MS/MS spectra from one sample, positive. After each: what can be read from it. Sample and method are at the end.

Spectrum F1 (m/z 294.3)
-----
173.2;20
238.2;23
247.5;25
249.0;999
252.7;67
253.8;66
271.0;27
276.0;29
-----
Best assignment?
Tentative composition C15H36NO4+. This spectrum alone may not be enough to confirm it. Elutes at 1112 s. Energy setting: 35.

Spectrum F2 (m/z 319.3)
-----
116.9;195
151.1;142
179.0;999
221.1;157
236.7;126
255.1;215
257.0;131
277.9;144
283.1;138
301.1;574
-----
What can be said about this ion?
Tentative composition C18H39O4+. This spectrum alone may not be enough to confirm it. Elutes at 1121 s. Energy setting: 35.

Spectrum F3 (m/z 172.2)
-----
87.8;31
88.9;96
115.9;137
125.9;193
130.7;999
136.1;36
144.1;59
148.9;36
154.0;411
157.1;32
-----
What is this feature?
Tentative composition C10H22NO+. This spectrum alone may not be enough to confirm it. Elutes at 1130 s. Energy setting: 35.

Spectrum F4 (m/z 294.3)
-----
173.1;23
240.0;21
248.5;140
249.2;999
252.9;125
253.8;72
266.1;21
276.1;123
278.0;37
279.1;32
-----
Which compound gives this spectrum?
Tentative composition C15H36NO4+. This spectrum alone may not be enough to confirm it. Elutes at 1139 s. Energy setting: 35.

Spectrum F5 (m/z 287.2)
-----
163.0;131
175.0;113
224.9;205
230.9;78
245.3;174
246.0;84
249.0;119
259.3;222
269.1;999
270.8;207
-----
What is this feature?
Tentative composition C16H31O4+. This spectrum alone may not be enough to confirm it. Elutes at 1145 s. Energy setting: 35.

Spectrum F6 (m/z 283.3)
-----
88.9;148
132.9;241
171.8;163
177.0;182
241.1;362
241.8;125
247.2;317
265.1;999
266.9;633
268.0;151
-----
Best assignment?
Tentative composition C18H35O2+. This spectrum alone may not be enough to confirm it. Elutes at 1163 s. Energy setting: 35.

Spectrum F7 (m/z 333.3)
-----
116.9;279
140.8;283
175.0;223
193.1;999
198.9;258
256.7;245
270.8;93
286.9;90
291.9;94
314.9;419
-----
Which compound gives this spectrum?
Tentative composition C19H41O4+. This spectrum alone may not be enough to confirm it. Elutes at 1166 s. Energy setting: 35.

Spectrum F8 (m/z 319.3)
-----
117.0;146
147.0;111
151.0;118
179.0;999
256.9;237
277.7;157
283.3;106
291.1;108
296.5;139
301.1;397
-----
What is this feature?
Tentative composition C18H39O4+. This spectrum alone may not be enough to confirm it. Elutes at 1169 s. Energy setting: 35.

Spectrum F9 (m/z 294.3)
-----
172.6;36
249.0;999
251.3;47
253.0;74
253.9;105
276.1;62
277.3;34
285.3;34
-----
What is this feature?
Tentative composition C15H36NO4+. This spectrum alone may not be enough to confirm it. Elutes at 1172 s. Energy setting: 35.

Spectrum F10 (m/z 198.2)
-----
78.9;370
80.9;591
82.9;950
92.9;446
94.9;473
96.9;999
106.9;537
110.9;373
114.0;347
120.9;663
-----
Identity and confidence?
Tentative composition C12H24NO+. This spectrum alone may not be enough to confirm it. Elutes at 1177 s. Energy setting: 35.

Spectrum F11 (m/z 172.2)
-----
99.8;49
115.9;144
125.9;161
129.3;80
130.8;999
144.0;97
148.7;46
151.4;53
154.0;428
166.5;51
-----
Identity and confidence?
Tentative composition C10H22NO+. This spectrum alone may not be enough to confirm it. Elutes at 1184 s. Energy setting: 35.

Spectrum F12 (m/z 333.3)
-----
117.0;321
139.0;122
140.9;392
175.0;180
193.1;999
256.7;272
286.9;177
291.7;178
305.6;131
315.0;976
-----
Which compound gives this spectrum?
Tentative composition C19H41O4+. This spectrum alone may not be enough to confirm it. Elutes at 1194 s. Energy setting: 35.

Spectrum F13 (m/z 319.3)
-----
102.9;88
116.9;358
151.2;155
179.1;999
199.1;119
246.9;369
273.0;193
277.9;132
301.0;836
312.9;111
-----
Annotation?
Tentative composition C18H39O4+. This spectrum alone may not be enough to confirm it. Elutes at 1220 s. Energy setting: 35.

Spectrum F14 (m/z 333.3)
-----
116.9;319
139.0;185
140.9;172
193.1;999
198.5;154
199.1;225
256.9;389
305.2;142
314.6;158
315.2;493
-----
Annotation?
Tentative composition C19H41O4+. This spectrum alone may not be enough to confirm it. Elutes at 1224 s. Energy setting: 35.

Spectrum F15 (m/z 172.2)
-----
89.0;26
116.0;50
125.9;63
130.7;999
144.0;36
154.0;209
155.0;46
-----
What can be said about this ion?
Tentative composition C10H22NO+. This spectrum alone may not be enough to confirm it. The spectrum may be mixed. Elutes at 1245 s. Energy setting: 35.

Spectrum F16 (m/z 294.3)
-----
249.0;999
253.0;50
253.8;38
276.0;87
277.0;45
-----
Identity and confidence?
Tentative composition C15H36NO4+. This spectrum alone may not be enough to confirm it. Elutes at 1245 s. Energy setting: 35.

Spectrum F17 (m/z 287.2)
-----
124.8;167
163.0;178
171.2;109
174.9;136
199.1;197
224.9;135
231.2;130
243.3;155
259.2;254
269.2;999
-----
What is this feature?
Tentative composition C16H31O4+. This spectrum alone may not be enough to confirm it. Elutes at 1246 s. Energy setting: 35.

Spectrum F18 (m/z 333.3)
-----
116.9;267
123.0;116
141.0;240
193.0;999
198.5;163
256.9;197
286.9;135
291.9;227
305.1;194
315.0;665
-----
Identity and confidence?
Tentative composition C19H41O4+. This spectrum alone may not be enough to confirm it. Elutes at 1272 s. Energy setting: 35.

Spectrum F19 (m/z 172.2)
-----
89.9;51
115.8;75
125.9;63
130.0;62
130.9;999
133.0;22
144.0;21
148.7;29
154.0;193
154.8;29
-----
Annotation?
Tentative composition C10H22NO+. This spectrum alone may not be enough to confirm it. Elutes at 1273 s. Energy setting: 35.

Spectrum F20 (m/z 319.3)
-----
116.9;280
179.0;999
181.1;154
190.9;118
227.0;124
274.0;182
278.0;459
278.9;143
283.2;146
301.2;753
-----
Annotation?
Tentative composition C18H39O4+. This spectrum alone may not be enough to confirm it. Elutes at 1273 s. Energy setting: 35.

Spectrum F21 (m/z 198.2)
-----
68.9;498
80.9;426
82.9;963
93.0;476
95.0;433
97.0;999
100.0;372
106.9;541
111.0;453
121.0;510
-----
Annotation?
Tentative composition C12H24NO+. This spectrum alone may not be enough to confirm it. The spectrum may be mixed. Elutes at 1282 s. Energy setting: 35.

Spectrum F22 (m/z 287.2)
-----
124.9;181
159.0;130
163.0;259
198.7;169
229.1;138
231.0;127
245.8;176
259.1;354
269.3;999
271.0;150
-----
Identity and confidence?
Tentative composition C16H31O4+. This spectrum alone may not be enough to confirm it. Elutes at 1303 s. Energy setting: 35.

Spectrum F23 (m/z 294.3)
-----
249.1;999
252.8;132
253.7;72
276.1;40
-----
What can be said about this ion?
Tentative composition C15H36NO4+. This spectrum alone may not be enough to confirm it. Elutes at 1314 s. Energy setting: 35.

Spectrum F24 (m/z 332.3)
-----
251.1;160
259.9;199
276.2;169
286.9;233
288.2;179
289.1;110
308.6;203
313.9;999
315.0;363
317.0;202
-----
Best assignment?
Tentative composition C18H38NO4+. This spectrum alone may not be enough to confirm it. Elutes at 1315 s. Energy setting: 35.

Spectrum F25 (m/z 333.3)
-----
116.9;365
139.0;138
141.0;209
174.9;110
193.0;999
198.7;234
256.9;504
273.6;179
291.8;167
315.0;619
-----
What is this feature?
Tentative composition C19H41O4+. This spectrum alone may not be enough to confirm it. Elutes at 1331 s. Energy setting: 35.

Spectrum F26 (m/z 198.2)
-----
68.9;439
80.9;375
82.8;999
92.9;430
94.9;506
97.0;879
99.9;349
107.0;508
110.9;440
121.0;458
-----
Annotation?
Tentative composition C12H24NO+. This spectrum alone may not be enough to confirm it. Elutes at 1331 s. Energy setting: 35.

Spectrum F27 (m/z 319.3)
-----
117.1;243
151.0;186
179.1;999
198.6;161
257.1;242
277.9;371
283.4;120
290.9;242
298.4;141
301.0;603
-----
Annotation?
Tentative composition C18H39O4+. This spectrum alone may not be enough to confirm it. Elutes at 1336 s. Energy setting: 35.

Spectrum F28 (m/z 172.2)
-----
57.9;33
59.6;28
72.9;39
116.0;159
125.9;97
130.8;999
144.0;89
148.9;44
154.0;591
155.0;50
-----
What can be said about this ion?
Tentative composition C10H22NO+. This spectrum alone may not be enough to confirm it. Elutes at 1346 s. Energy setting: 35.

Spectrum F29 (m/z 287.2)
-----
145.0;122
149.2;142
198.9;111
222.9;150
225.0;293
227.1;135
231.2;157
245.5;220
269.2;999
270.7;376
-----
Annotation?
Tentative composition C16H31O4+. This spectrum alone may not be enough to confirm it. Elutes at 1348 s. Energy setting: 35.

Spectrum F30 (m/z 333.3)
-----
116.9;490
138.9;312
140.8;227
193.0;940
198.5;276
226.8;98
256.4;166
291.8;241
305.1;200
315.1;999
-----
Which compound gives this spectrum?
Tentative composition C19H41O4+. This spectrum alone may not be enough to confirm it. Elutes at 1351 s. Energy setting: 35.

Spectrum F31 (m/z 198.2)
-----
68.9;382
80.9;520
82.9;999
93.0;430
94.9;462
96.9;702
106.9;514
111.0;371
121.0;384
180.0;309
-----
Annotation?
Tentative composition C12H24NO+. This spectrum alone may not be enough to confirm it. Elutes at 1386 s. Energy setting: 35.

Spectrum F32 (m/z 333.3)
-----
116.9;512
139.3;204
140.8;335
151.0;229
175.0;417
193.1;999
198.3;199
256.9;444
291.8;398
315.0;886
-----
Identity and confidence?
Tentative composition C19H41O4+. This spectrum alone may not be enough to confirm it. Elutes at 1404 s. Energy setting: 35.

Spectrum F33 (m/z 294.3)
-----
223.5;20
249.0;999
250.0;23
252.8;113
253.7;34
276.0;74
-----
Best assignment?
Tentative composition C15H36NO4+. This spectrum alone may not be enough to confirm it. Elutes at 1418 s. Energy setting: 35.

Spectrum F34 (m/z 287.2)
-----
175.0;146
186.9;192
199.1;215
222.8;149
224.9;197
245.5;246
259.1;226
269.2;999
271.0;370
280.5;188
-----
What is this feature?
Tentative composition C16H31O4+. This spectrum alone may not be enough to confirm it. Elutes at 1429 s. Energy setting: 35.

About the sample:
MS platform: LTQ-FT (Thermo Fisher Scientific)
This injection: blank injection
Project: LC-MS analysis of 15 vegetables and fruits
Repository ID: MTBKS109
